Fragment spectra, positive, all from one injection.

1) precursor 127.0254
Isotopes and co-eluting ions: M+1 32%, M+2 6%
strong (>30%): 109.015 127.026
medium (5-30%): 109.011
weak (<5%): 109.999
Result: Composition C2H8NO3S+; not identified further. The selected precursor is its M+1 isotope peak. tR 607 s. Energy setting: 30.

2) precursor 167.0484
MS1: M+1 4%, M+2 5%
strong (>30%): 126.022 [C2H8NO3S+ (C2H3N lost)]
medium (5-30%): 108.012 [C2H6NO2S+ (C2H5NO lost)]
Result: Composition C4H11N2O3S+; not identified further. Likely class: Organic sulfonic acids and derivatives. tR 609 s. Energy setting: 30.

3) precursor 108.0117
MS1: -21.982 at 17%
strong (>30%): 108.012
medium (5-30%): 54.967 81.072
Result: Composition C2H6NO2S+; not identified further. May be an in-source fragment. tR 610 s. Energy setting: 30.

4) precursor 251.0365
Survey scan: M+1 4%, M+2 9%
strong (>30%): 126.022 [C2H8NO3S+]
weak (<5%): 108.012
Result: Composition C4H15N2O6S2+; not identified further. tR 611 s. Energy setting: 30.

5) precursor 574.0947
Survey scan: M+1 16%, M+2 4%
strong (>30%): 136.062 [C5H6N5+]
medium (5-30%): 97.029 [C5H5O2+] 348.070 428.037
weak (<5%): 232.083
Result: Ion C16H26N5O14P2+, likely [M+H]+ of C16H25N5O14P2; structure open. Likely class: Purine nucleotides. tR 611 s. Energy setting: 30.
Possible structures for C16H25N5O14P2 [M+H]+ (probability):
CC1OC(OP(=O)(O)OP(=O)(O)OCC2OC(n3cnc4c(N)ncnc43)C(O)C2O)C(O)C(O)C1O: 0.17
CC(OP(=O)(OCC1OC(n2cnc3c(N)ncnc32)C(O)C1O)OP(=O)(O)O)C(O)C(O)C(O)C=O: 0.04
none of these: 0.79

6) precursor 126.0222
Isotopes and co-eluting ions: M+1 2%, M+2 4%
strong (>30%): 108.012 [C2H6NO2S+ (H2O lost)] 126.022 [C2H8NO3S+ (precursor)]
weak (<5%): 108.996 [C2H5O3S+ (NH3 lost)]
Result: Composition C2H8NO3S+; not identified further. Likely class: Organic sulfonic acids and derivatives. May be an in-source fragment. tR 611 s. Energy setting: 30.

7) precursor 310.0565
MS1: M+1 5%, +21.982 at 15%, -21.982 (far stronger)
strong (>30%): 148.004 [C2H7NNaO3S+] 190.015 [C4H9NNaO4S+] 226.015 274.036
medium (5-30%): 143.032 [C4H8NaO4+] 256.025
Result: Ion C8H17NNaO8S+, likely [M+Na]+ of C8H17NO8S; structure open. tR 612 s. Energy setting: 30.
Possible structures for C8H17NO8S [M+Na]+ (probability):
O=CC(NCCS(=O)(=O)O)C(O)C(O)C(O)CO (in silico): 0.18
none of these: 0.82

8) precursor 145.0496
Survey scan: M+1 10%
strong (>30%): 85.029 [C4H5O2+ (C2H4O2 lost)] 121.966
medium (5-30%): 57.008 70.939 85.085 85.890 99.111 111.105
Result: Tentative composition C6H9O4+. tR 612 s. Energy setting: 30.

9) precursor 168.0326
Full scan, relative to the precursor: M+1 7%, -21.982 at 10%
strong (>30%): 168.033 [C4H10NO4S+ (precursor)]
medium (5-30%): 58.066 [C3H8N+] 59.037 72.045 [C3H6NO+ (CH4O3S lost)] 86.061 [C4H8NO+ (H2O3S lost)] 108.012 [C2H6NO2S+ (C2H4O2 lost)] 126.022 [C2H8NO3S+ (C2H2O lost)] 127.026 150.022 [C4H8NO3S+ (H2O lost)]
weak (<5%): 56.050 [C3H6N+] 68.050 [C4H6N+ (H4O4S lost)] 84.045 [C4H6NO+ (H4O3S lost)] 127.021 132.012 [C4H6NO2S+ (2 H2O lost)]
Result: [M+H]+ of C4H9NO4S; best candidate, uncertain: 2-(2-oxoethylamino)ethanesulfonic acid, O=CCNCCS(=O)(=O)O. tR 613 s. Energy setting: 30.
Possible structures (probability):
2-(2-oxoethylamino)ethanesulfonic acid, O=CCNCCS(=O)(=O)O as [M+H]+: 0.54
2-(2,2-dihydroxyethylamino)ethanesulfonic acid, O=S(=O)(O)CCNCC(O)O as [M+H-H2O]+: 0.10
N-Acetyltaurine, CC(=O)NCCS(=O)(=O)O as [M+H]+: 0.06
none of these: 0.30

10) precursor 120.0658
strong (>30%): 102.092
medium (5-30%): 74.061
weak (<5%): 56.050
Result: Likely threonine, CC(O)C(N)C(=O)O (C4H9NO3, [M+H]+). The spectrum may be mixed. tR 618 s. Energy setting: 30.

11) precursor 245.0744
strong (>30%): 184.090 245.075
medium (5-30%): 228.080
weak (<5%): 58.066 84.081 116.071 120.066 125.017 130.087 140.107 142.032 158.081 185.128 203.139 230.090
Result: Low-mass fragments fit 120.066 C4H10NO3+. Formula: undetermined. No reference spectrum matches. The spectrum may be mixed. tR 621 s. Energy setting: 30.

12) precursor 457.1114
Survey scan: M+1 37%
strong (>30%): 243.088 359.135 [C17H19N4O5+ (H3PO4 lost)] 439.101 [C17H20N4O8P+ (H2O lost)]
medium (5-30%): 57.034 [C3H5O+] 69.034 [C4H5O+] 81.034 [C5H5O+] 98.985 [H4O4P+] 99.045 [C5H7O2+] 117.055 [C5H9O3+] 132.077 [C4H10N3O2+] 170.033 218.093 [C11H12N3O2+] 241.988 277.027 290.009 295.038 319.038 [C15H12O6P+] 323.114 326.021 341.125 344.032 [C16H11NO6P+] 377.145 396.096 [C16H19N3O7P+ (CH3NO2 lost)] 403.058 414.106 [C16H21N3O8P+ (HNCO lost)] 421.091 [C17H18N4O7P+ (2 H2O lost)] 457.111 [C17H22N4O9P+ (precursor)]
weak (<5%): 332.039
Result: Likely flavin mononucleotide, Cc1cc2nc3c(O)nc(=O)nc-3n(CC(O)C(O)C(O)COP(=O)(O)O)c2cc1C (C17H21N4O9P, [M+H]+). Likely class: Pteridines and derivatives. tR 627 s. Energy setting: 30.
Possible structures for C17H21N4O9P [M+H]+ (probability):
flavin mononucleotide, Cc1cc2nc3c(O)nc(=O)nc-3n(CC(O)C(O)C(O)COP(=O)(O)O)c2cc1C: 0.86
Cc1cc2nc3c(=O)[nH]c(=O)nc-3n(CC(O)C(OP(=O)(O)O)C(O)CO)c2cc1C: 0.03
none of these: 0.11

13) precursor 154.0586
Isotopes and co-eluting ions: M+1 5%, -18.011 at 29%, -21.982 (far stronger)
strong (>30%): 136.048 [C4H7N3NaO+ (H2O lost)]
medium (5-30%): 154.059 [C4H9N3NaO2+ (precursor)]
Result: Likely Creatine, CN(CC(=O)O)C(=N)N (C4H9N3O2, [M+Na]+). Likely class: Carboxylic acids and derivatives. tR 628 s. Energy setting: 30.
Possible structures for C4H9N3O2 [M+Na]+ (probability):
Creatine, CN(CC(=O)O)C(=N)N: 0.75
2-carbamimidamidopropanoic acid, CC(NC(=N)N)C(=O)O: 0.06
none of these: 0.19

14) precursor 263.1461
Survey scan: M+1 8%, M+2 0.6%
strong (>30%): 132.077 [C4H10N3O2+]
medium (5-30%): 90.056 [C3H8NO2+]
Result: Composition C8H19N6O4+; not identified further. Likely class: Carboxylic acids and derivatives. tR 629 s. Energy setting: 30.

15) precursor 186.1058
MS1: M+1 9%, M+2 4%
strong (>30%): 127.033 [C5H7N2S+ (C3H9N lost)] 186.106 [C8H16N3S+ (precursor)]
medium (5-30%): 60.082 [C3H10N+]
Result: Composition C8H16N3S+; not identified further. May be an in-source fragment. tR 633 s. Energy setting: 30.

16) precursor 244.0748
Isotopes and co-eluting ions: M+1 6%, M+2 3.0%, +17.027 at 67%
strong (>30%): 184.090
medium (5-30%): 60.081 [C3H10N+] 186.033 [C6H8N3O2S+ (C3H6O lost)] 228.080
weak (<5%): 58.066 125.017 [C5H5N2S+] 142.020 142.043 [C5H8N3S+] 186.070 201.093
Result: Composition C9H14N3O3S+; not identified further. A better scan would help confirm this. tR 634 s. Energy setting: 30.

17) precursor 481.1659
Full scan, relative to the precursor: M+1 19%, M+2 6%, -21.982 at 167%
strong (>30%): 186.106 [C8H16N3S+] 252.078
medium (5-30%): 149.014 [C5H6N2NaS+] 165.009 [C5H6N2NaOS+] 208.088
weak (<5%): 193.004 [C6H6N2NaO2S+]
Result: Likely Ergothioneine, C[N+](C)(C)C(Cc1cnc([S-])[nH]1)C(=O)O (C9H15N3O2S, [2M+Na]+). Likely class: Carboxylic acids and derivatives. This ion alone may not settle the call. tR 634 s. Energy setting: 30.

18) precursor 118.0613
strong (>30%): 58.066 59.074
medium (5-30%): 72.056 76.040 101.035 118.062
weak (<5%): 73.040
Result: Ion C3H8N3O2+, likely [M+H]+ of C3H7N3O2; structure open. The spectrum may be mixed. tR 635 s. Energy setting: 30.

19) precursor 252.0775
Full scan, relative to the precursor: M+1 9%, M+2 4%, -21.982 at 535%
strong (>30%): 84.045 [C4H6NO+] 122.027 [C3H8NO2S+] 130.050 [C6H7N2Na+•]
medium (5-30%): 76.022 [C2H6NS+] 105.001 [C3H5O2S+] 126.022 142.032 [C6H8NOS+] 188.038 234.043
Result: Likely Ergothioneine, C[N+](C)(C)C(Cc1cnc([S-])[nH]1)C(=O)O (C9H15N3O2S, [M+Na]+). Likely class: Carboxylic acids and derivatives. This ion alone may not settle the call. tR 635 s. Energy setting: 30.

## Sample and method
Organism or sample type: Mus musculus
Mass spectrometer: Thermo Q Exactive HF-X Orbitrap
Run details: method: HILIC positive mode; material: Liver; treatment: fed (control); extract: acetonitrile/methanol/water 4/4/2; genotype: wild type
Study: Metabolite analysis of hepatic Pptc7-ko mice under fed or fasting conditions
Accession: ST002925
